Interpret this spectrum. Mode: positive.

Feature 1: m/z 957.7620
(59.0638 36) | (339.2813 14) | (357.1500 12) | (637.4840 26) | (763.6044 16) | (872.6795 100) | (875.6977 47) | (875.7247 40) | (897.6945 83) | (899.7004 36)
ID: Tentative composition C54H106N2O9P+. Confidence 0.52. Retention 9.8 min.
Assigned peaks: 872.6795 C49H95NO9P+ (loss of C5H11N); 875.6977 C52H96N2O6P+ (loss of C2H10O3); 897.6945 C52H98O9P+ (loss of C2H8N2); 899.7004 C51H98NO9P+•

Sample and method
Source given for the study: Homo sapiens/Rattus norvegicus
Method: QTOF positive mode
Study: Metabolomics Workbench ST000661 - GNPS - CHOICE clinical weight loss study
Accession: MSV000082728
